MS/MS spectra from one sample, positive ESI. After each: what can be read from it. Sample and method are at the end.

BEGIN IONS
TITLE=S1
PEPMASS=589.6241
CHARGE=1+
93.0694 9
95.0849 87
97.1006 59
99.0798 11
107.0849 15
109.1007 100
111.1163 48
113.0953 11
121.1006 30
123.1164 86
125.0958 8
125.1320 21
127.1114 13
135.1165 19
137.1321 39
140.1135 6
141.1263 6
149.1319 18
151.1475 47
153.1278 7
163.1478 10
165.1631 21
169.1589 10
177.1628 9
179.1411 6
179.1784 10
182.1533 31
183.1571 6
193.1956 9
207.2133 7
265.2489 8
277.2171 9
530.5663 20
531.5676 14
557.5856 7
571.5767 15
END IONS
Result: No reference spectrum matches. No formula scored well. Fragments with one fitting formula: 123.1164 C9H15+, 109.1007 C8H13+, 95.0849 C7H11+. tR 4073 s.

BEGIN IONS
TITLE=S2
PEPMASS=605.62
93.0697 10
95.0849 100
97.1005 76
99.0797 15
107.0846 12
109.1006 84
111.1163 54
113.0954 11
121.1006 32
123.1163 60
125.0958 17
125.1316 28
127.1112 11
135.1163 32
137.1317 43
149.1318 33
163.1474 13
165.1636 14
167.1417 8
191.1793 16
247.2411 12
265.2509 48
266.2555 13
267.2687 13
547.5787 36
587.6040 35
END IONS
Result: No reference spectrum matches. No formula scored well. Fragments with one fitting formula: 109.1006 C8H13+, 97.1005 C7H13+, 95.0849 C7H11+. tR 4076 s.

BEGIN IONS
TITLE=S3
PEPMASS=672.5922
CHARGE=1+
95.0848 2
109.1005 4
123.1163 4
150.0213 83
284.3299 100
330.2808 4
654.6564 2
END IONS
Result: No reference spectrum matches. No formula scored well. tR 4078 s.

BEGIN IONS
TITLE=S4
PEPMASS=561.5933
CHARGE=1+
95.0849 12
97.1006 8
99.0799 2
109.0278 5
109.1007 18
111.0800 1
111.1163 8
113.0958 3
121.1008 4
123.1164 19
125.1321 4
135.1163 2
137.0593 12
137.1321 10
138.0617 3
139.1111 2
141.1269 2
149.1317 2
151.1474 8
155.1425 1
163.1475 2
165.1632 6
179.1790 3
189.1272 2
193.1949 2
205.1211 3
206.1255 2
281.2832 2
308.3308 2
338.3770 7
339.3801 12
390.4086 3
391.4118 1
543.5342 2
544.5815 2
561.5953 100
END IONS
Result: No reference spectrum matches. No formula scored well. Fragments with one fitting formula: 123.1164 C9H15+, 109.1007 C8H13+, 95.0849 C7H11+. tR 4079 s.

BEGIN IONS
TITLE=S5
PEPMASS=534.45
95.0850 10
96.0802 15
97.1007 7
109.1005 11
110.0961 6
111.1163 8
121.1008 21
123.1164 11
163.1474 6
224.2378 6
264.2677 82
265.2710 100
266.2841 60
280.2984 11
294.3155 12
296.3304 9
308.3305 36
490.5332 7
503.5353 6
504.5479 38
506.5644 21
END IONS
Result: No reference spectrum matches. No formula scored well. Fragments with one fitting formula: 121.1008 C9H13+, 109.1005 C8H13+, 96.0802 C6H10N+. tR 4086 s.

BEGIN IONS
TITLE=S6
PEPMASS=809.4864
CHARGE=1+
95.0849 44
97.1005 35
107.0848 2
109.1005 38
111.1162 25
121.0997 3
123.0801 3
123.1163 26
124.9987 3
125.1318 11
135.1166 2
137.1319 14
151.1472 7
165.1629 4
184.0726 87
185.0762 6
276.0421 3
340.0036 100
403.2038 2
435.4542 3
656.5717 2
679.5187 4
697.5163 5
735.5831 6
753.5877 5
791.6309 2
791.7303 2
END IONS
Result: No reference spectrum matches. No formula scored well. Fragments with one fitting formula: 109.1005 C8H13+, 97.1005 C7H13+, 95.0849 C7H11+. tR 4087 s.

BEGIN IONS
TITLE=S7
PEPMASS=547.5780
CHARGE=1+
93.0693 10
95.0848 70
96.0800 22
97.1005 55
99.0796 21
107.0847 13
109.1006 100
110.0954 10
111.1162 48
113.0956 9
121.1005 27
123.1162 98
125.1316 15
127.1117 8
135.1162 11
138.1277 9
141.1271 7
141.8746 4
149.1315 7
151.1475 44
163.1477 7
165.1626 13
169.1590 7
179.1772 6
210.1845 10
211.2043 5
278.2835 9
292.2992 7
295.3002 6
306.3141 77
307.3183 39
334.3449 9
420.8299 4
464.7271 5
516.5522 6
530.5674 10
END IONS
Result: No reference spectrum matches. No formula scored well. Fragments with one fitting formula: 123.1162 C9H15+, 109.1006 C8H13+, 95.0848 C7H11+. tR 4091 s.

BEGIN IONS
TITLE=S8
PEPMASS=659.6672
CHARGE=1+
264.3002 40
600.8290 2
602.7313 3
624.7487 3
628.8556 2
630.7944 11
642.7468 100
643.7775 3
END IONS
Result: Likely inorganic or metal-containing ion. tR 4092 s.

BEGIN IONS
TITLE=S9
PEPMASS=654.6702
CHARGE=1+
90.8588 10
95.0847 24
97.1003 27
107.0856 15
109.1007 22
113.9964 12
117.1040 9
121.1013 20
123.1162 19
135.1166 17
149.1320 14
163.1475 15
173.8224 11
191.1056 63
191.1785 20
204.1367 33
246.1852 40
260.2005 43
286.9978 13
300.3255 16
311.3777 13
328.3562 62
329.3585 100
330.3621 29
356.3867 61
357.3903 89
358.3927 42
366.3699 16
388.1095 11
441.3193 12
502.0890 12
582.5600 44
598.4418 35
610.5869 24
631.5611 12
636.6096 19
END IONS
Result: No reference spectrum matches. No formula scored well. Fragments with one fitting formula: 109.1007 C8H13+, 97.1003 C7H13+, 95.0847 C7H11+. tR 4095 s.

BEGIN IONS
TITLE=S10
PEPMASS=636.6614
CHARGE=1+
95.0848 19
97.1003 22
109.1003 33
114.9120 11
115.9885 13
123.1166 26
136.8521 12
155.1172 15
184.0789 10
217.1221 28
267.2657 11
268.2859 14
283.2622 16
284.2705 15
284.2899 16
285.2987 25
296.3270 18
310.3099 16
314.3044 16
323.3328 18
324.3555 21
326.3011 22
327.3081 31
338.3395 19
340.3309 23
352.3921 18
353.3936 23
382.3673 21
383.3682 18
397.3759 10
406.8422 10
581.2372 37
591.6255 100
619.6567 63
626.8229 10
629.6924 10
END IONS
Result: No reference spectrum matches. No formula scored well. Fragments with one fitting formula: 123.1166 C9H15+, 109.1003 C8H13+, 97.1003 C7H13+. tR 4099 s.

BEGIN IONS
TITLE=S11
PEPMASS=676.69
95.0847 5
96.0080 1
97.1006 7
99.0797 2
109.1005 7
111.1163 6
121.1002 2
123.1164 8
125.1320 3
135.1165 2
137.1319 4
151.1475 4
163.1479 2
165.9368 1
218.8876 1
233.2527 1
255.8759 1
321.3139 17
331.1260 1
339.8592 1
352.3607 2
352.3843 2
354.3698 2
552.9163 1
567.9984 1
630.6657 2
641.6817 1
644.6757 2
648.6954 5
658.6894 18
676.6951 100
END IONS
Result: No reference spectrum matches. No formula scored well. Fragments with one fitting formula: 123.1164 C9H15+, 109.1005 C8H13+, 97.1006 C7H13+. tR 4115 s.

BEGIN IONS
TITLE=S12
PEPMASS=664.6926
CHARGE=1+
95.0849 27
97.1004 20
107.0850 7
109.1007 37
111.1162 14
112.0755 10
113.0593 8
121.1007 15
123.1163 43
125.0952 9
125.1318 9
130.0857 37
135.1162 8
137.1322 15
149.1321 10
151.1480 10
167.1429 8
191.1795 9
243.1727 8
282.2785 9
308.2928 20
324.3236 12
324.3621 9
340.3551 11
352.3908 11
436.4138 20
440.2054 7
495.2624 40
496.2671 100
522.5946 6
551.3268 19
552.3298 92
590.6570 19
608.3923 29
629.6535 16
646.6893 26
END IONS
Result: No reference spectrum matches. No formula scored well. Fragments with one fitting formula: 123.1163 C9H15+, 109.1007 C8H13+, 95.0849 C7H11+. tR 4131 s.

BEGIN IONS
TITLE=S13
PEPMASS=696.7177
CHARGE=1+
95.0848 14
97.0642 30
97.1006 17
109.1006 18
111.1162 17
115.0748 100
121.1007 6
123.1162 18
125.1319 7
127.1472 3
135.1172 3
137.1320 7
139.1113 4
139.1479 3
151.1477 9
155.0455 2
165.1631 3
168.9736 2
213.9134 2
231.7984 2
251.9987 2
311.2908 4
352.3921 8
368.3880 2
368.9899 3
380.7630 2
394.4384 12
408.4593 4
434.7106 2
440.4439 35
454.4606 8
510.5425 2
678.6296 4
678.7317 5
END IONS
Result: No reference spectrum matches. No formula scored well. Fragments with one fitting formula: 123.1162 C9H15+, 109.1006 C8H13+, 97.1006 C7H13+. tR 4132 s.

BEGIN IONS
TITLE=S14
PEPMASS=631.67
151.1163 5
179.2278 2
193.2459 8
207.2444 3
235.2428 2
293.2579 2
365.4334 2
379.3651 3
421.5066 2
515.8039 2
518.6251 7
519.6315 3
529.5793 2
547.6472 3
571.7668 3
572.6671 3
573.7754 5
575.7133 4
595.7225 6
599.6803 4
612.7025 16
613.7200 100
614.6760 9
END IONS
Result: Likely inorganic or metal-containing ion. tR 4135 s.

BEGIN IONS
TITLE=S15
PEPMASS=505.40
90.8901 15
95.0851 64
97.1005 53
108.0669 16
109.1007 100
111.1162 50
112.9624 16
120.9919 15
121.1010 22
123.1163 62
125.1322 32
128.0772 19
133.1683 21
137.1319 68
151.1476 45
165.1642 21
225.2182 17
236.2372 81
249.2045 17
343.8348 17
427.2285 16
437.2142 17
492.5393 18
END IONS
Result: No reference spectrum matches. No formula scored well. Fragments with one fitting formula: 137.1319 C10H17+, 109.1007 C8H13+, 95.0851 C7H11+. tR 4139 s.

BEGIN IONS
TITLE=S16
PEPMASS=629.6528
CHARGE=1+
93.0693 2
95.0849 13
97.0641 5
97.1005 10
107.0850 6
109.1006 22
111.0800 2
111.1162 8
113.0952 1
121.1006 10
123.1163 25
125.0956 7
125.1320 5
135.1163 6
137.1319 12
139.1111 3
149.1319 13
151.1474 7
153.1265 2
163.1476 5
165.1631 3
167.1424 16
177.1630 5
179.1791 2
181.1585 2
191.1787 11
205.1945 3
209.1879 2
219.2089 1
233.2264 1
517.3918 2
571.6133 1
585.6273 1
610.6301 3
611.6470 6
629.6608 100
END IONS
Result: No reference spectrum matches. No formula scored well. Fragments with one fitting formula: 123.1163 C9H15+, 109.1006 C8H13+, 95.0849 C7H11+. tR 4148 s.

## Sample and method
Sample origin: Homo sapiens
Mass spectrometer: LTQ Orbitrap Velos
Method: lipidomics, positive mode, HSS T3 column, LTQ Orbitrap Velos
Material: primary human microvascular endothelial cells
Time: 48 h
Extract: MPLEx chloroform phase (lipids)
Treatment: mock infection
Project: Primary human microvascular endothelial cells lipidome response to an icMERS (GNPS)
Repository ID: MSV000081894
